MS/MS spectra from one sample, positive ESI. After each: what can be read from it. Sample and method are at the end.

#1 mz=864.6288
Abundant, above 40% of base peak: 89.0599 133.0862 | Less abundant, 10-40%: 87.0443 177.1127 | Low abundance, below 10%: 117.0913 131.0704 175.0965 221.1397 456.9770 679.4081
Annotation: Tentatively CCCCCCCCCCCCOCCOCCOCCOCCOCCOCCOCCOCCOCCOCCOCCOCCOCCOCCOCCO or a related isomer (C42H86O16, [M+NH4]+). tR 6.3 min.
Structure candidates for C42H86O16 [M+NH4]+, most likely first: CCCCCCCCCCCCOCCOCCOCCOCCOCCOCCOCCOCCOCCOCCOCCOCCOCCOCCOCCO: 0.52 | not listed: 0.48

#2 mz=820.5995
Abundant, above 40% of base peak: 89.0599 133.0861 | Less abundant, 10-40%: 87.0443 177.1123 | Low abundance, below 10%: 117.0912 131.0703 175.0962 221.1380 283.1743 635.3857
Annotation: Tentatively CCCCCCCCCCCCOCCOCCOCCOCCOCCOCCOCCOCCOCCOCCOCCOCCOCCOCCO or a related isomer (C40H82O15, [M+NH4]+). Class: Organooxygen compounds. A better scan would help confirm this. tR 6.3 min.
Structure candidates for C40H82O15 [M+NH4]+, most likely first: CCCCCCCCCCCCOCCOCCOCCOCCOCCOCCOCCOCCOCCOCCOCCOCCOCCOCCO: 0.51 | not listed: 0.49

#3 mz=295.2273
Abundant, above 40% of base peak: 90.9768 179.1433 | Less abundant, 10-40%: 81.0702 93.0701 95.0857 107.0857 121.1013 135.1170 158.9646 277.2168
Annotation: A weak lead: FA 18:3;O, C18H30O3, [M+H]+. tR 6.3 min.

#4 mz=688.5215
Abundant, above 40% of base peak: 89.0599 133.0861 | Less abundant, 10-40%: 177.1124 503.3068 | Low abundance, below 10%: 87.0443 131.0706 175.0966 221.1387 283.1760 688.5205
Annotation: Ion C34H74NO12+, likely [M+NH4]+ of C34H70O12; structure open. tR 6.3 min.
Structure candidates for C34H70O12 [M+NH4]+, most likely first: CCCCCCCCCCCCOCCOCCOCCOCCOCCOCCOCCOCCOCCOCCOCCO: 0.36 | CCCCCCCCCCC(C)OCCOCCOCCOCCOCCOCCOCCOCCOCCOCCOCCO (in silico): 0.04 | not listed: 0.60

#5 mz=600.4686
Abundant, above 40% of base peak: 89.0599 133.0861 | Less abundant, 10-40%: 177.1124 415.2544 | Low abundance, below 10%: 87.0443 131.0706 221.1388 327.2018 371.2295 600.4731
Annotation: Likely Polidocanol, CCCCCCCCCCCCOCCOCCOCCOCCOCCOCCOCCOCCOCCO or a close isomer (C30H62O10, [M+NH4]+). Class: Organooxygen compounds. tR 6.3 min.
Structure candidates for C30H62O10 [M+NH4]+, most likely first: Polidocanol, CCCCCCCCCCCCOCCOCCOCCOCCOCCOCCOCCOCCOCCO: 0.86 | not listed: 0.14

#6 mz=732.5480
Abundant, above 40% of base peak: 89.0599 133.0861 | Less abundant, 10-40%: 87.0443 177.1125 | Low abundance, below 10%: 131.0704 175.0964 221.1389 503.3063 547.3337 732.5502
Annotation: Tentatively CCCCCCCCCCCCOCCOCCOCCOCCOCCOCCOCCOCCOCCOCCOCCOCCO or a related isomer (C36H74O13, [M+NH4]+). tR 6.4 min.
Structure candidates for C36H74O13 [M+NH4]+, most likely first: CCCCCCCCCCCCOCCOCCOCCOCCOCCOCCOCCOCCOCCOCCOCCOCCO: 0.53 | not listed: 0.47

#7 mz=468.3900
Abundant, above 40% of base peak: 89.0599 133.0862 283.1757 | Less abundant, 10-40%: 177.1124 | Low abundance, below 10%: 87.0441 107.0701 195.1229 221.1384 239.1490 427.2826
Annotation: Ion C24H54NO7+, likely [M+NH4]+ of C24H50O7; structure open. tR 6.4 min.
Structure candidates for C24H50O7 [M+NH4]+, most likely first: Hexaethylene glycol monododecyl ether, CCCCCCCCCCCCOCCOCCOCCOCCOCCOCCO: 0.38 | CCCCCCCCCCC(C)OCCOCCOCCOCCOCCOCCO (in silico): 0.05 | not listed: 0.57

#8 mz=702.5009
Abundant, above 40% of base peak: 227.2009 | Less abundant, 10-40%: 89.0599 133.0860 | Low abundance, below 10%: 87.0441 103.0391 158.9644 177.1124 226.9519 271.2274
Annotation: Likely CCCCCCCCCCCC(=O)OCCOCCOCCOCCOCCOCCOCCOCCOCCOCCOCCO or a close isomer (C34H68O13, [M+NH4]+). tR 6.4 min.
Structure candidates for C34H68O13 [M+NH4]+, most likely first: CCCCCCCCCCCC(=O)OCCOCCOCCOCCOCCOCCOCCOCCOCCOCCOCCO: 0.75 | not listed: 0.25

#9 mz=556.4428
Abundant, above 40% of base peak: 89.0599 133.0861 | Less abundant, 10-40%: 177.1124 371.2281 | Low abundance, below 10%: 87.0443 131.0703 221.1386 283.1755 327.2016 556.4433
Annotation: Likely Octaethylene glycol monododecyl ether, CCCCCCCCCCCCOCCOCCOCCOCCOCCOCCOCCOCCO or a close isomer (C28H58O9, [M+NH4]+). tR 6.4 min.
Structure candidates for C28H58O9 [M+NH4]+, most likely first: Octaethylene glycol monododecyl ether, CCCCCCCCCCCCOCCOCCOCCOCCOCCOCCOCCOCCO: 0.75 | not listed: 0.25

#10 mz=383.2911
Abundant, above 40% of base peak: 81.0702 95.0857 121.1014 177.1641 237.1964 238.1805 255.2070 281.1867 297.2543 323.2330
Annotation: Tentatively CC(C)OC(=O)NC1CCC(CC2CCC(NC(=O)OC(C)C)CC2)CC1 (C21H38N2O4, [M+H]+). tR 6.5 min.
Structure candidates for C21H38N2O4 [M+H]+, most likely first: CC(C)OC(=O)NC1CCC(CC2CCC(NC(=O)OC(C)C)CC2)CC1: 0.57 | CCCOC(=O)NC1CCC(CC2CCC(NC(=O)OCCC)CC2)CC1: 0.06 | not listed: 0.37

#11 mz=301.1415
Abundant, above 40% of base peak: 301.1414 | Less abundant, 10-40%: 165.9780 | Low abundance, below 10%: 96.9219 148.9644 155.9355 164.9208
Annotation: Best ion formula, uncertain: C16H22NaO4+. tR 6.6 min.

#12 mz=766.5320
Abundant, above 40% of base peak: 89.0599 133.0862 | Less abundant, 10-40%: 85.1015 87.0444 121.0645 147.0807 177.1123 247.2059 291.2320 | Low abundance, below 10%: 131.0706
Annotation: Tentatively CCCCCCCCCc1ccc(OCCOCCOCCOCCOCCOCCOCCOCCOCCOCCOCCOCCO)cc1 or a related isomer (C39H72O13, [M+NH4]+). tR 6.6 min.
Structure candidates for C39H72O13 [M+NH4]+, most likely first: CCCCCCCCCc1ccc(OCCOCCOCCOCCOCCOCCOCCOCCOCCOCCOCCOCCO)cc1: 0.33 | CCCCCCC(C)(C)c1ccc(OCCOCCOCCOCCOCCOCCOCCOCCOCCOCCOCCOCCO)cc1: 0.04 | not listed: 0.63

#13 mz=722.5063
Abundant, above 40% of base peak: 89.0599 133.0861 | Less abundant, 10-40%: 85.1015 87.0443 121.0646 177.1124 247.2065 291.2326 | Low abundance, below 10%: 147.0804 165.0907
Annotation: Tentatively CCCCCCCCCc1ccc(OCCOCCOCCOCCOCCOCCOCCOCCOCCOCCOCCO)cc1 or a related isomer (C37H68O12, [M+NH4]+). Class: Phenol ethers. tR 6.6 min.
Structure candidates for C37H68O12 [M+NH4]+, most likely first: CCCCCCCCCc1ccc(OCCOCCOCCOCCOCCOCCOCCOCCOCCOCCOCCO)cc1: 0.37 | CCCCCCC(C)(C)c1ccc(OCCOCCOCCOCCOCCOCCOCCOCCOCCOCCOCCO)cc1: 0.11 | CCC(C)CCC(CC)c1ccc(OCCOCCOCCOCCOCCOCCOCCOCCOCCOCCOCCO)cc1: 0.06 | not listed: 0.46

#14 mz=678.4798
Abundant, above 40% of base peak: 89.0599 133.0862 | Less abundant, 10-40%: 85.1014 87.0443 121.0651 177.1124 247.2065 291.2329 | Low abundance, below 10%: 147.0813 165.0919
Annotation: Tentatively CCCCCCCCCc1ccc(OCCOCCOCCOCCOCCOCCOCCOCCOCCOCCO)cc1 or a related isomer (C35H64O11, [M+NH4]+). tR 6.6 min.
Structure candidates for C35H64O11 [M+NH4]+, most likely first: CCCCCCCCCc1ccc(OCCOCCOCCOCCOCCOCCOCCOCCOCCOCCO)cc1: 0.18 | CCCCCCC(C)(C)c1ccc(OCCOCCOCCOCCOCCOCCOCCOCCOCCOCCO)cc1: 0.14 | CC(C)CC(C)CC(C)c1ccc(OCCOCCOCCOCCOCCOCCOCCOCCOCCOCCO)cc1: 0.06 | not listed: 0.62

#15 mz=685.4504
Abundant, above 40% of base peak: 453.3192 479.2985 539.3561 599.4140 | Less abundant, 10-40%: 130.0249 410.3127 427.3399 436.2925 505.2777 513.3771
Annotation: Unassigned. tR 6.7 min.

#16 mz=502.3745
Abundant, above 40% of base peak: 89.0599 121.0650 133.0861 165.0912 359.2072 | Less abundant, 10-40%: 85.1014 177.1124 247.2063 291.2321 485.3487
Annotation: Tentatively CCCCCCCCCc1ccc(OCCOCCOCCOCCOCCOCCO)cc1 or a related isomer (C27H48O7, [M+NH4]+). tR 6.7 min.
Structure candidates for C27H48O7 [M+NH4]+, most likely first: CCCCCCC(C)(C)c1ccc(OCCOCCOCCOCCOCCOCCO)cc1: 0.21 | CCCCCCCCCc1ccc(OCCOCCOCCOCCOCCOCCO)cc1: 0.14 | not listed: 0.65

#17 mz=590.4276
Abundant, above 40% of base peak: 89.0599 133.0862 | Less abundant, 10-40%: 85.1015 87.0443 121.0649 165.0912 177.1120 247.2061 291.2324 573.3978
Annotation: Tentatively CCCCCCCCCc1ccc(OCCOCCOCCOCCOCCOCCOCCOCCO)cc1 or a related isomer (C31H56O9, [M+NH4]+). Class: Phenol ethers. tR 6.7 min.
Structure candidates for C31H56O9 [M+NH4]+, most likely first: CCCCCCCCCc1ccc(OCCOCCOCCOCCOCCOCCOCCOCCO)cc1: 0.30 | CCCCCCC(C)(C)c1ccc(OCCOCCOCCOCCOCCOCCOCCOCCO)cc1: 0.20 | not listed: 0.50

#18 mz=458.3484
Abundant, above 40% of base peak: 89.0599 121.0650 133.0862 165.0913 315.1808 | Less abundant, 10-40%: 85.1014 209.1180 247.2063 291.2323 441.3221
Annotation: Tentatively CCCCCCCCCc1ccc(OCCOCCOCCOCCOCCO)cc1 or a related isomer (C25H44O6, [M+NH4]+). tR 6.7 min.
Structure candidates for C25H44O6 [M+NH4]+, most likely first: CCCCCCC(C)(C)c1ccc(OCCOCCOCCOCCOCCO)cc1: 0.28 | CCCCCCCCCc1ccc(OCCOCCOCCOCCOCCO)cc1: 0.14 | not listed: 0.58

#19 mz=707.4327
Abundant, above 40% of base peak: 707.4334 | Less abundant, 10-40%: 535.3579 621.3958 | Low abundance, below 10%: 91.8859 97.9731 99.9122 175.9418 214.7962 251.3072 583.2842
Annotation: Tentative formulas, best first: C46H59O6+ (43% of fragment height). tR 6.7 min.

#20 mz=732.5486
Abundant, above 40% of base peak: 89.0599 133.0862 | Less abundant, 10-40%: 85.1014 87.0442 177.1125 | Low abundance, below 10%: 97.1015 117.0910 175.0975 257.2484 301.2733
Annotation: Tentatively CCCCCCCCCCCCOCCOCCOCCOCCOCCOCCOCCOCCOCCOCCOCCOCCO or a related isomer (C36H74O13, [M+NH4]+). tR 6.8 min.
Structure candidates for C36H74O13 [M+NH4]+, most likely first: CCCCCCCCCCCCOCCOCCOCCOCCOCCOCCOCCOCCOCCOCCOCCOCCO: 0.54 | not listed: 0.46

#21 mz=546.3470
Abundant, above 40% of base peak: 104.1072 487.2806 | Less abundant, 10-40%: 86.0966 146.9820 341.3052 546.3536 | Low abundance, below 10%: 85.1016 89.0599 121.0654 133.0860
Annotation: By mass alone: 133.0860 C6H13O3+, 104.1072 C5H14NO+, 89.0599 C4H9O2+, 86.0966 C5H12N+. Possible markers: 104.1072 (choline). tR 6.8 min.

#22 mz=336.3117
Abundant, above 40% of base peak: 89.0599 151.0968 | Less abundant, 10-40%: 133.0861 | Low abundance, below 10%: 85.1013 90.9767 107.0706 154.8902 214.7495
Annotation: Likely Triethylene Glycol Monododecyl Ether, CCCCCCCCCCCCOCCOCCOCCO or a close isomer (C18H38O4, [M+NH4]+). Class: Organooxygen compounds. tR 6.9 min.
Structure candidates for C18H38O4 [M+NH4]+, most likely first: Triethylene Glycol Monododecyl Ether, CCCCCCCCCCCCOCCOCCOCCO: 0.78 | 2-[2-(2-dodecan-2-yloxyethoxy)ethoxy]ethanol, CCCCCCCCCCC(C)OCCOCCOCCO: 0.05 | 2-[2-(2-dodecan-3-yloxyethoxy)ethoxy]ethanol, CCCCCCCCCC(CC)OCCOCCOCCO: 0.04 | not listed: 0.13

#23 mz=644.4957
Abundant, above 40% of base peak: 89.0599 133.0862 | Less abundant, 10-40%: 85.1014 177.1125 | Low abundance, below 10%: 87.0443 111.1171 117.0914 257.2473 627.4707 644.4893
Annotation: Tentatively CCCCCCCCCCCCOCCOCCOCCOCCOCCOCCOCCOCCOCCOCCO or a related isomer (C32H66O11, [M+NH4]+). Class: Organooxygen compounds. tR 6.9 min.
Structure candidates for C32H66O11 [M+NH4]+, most likely first: CCCCCCCCCCCCOCCOCCOCCOCCOCCOCCOCCOCCOCCOCCO: 0.63 | not listed: 0.37

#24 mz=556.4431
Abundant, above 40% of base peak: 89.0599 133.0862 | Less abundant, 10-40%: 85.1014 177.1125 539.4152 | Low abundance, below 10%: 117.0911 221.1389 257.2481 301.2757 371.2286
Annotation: Tentatively Octaethylene glycol monododecyl ether, CCCCCCCCCCCCOCCOCCOCCOCCOCCOCCOCCOCCO or a related isomer (C28H58O9, [M+NH4]+). tR 6.9 min.
Structure candidates for C28H58O9 [M+NH4]+, most likely first: Octaethylene glycol monododecyl ether, CCCCCCCCCCCCOCCOCCOCCOCCOCCOCCOCCOCCO: 0.58 | not listed: 0.42

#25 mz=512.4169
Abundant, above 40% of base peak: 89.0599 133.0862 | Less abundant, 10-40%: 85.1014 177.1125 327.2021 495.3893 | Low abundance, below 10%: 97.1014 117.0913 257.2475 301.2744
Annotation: Likely Dodecylheptaglycol, CCCCCCCCCCCCOCCOCCOCCOCCOCCOCCOCCO or a close isomer (C26H54O8, [M+NH4]+). Class: Organooxygen compounds. tR 6.9 min.
Structure candidates for C26H54O8 [M+NH4]+, most likely first: Dodecylheptaglycol, CCCCCCCCCCCCOCCOCCOCCOCCOCCOCCOCCO: 0.70 | not listed: 0.30

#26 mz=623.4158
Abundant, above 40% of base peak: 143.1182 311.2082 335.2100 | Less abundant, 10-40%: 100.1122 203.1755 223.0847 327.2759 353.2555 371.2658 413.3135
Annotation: By mass alone: 143.1182 C7H15N2O+, 100.1122 C6H14N+. tR 7.0 min.

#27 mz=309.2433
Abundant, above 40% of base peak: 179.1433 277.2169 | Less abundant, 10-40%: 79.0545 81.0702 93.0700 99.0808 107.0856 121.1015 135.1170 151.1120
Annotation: Likely the lipid FA 18:3;O methyl ester (C19H32O3, [M+H]+). tR 7.3 min.

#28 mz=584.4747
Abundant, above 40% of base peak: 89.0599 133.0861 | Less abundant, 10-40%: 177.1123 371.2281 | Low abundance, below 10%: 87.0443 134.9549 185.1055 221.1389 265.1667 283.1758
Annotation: Tentatively CCCCCCCCCCCCCCOCCOCCOCCOCCOCCOCCOCCOCCO or a related isomer (C30H62O9, [M+NH4]+). tR 7.4 min.
Structure candidates for C30H62O9 [M+NH4]+, most likely first: CCCCCCCCCCCCCCOCCOCCOCCOCCOCCOCCOCCOCCO: 0.60 | not listed: 0.40

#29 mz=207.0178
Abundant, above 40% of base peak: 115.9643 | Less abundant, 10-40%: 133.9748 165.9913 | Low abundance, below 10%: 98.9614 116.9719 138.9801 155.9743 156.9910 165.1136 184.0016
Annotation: Reads as inorganic or metal-containing ion. tR 8.4 min.

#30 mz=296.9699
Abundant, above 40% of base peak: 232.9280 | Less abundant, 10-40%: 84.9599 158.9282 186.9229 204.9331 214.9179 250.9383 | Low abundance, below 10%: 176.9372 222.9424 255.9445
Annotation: Reads as inorganic or metal-containing ion. tR 8.4 min.

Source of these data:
Species: Mus musculus
MS platform: Q Exactive
Material: feces
Title: IHCair BSH mouse fecal QE
MassIVE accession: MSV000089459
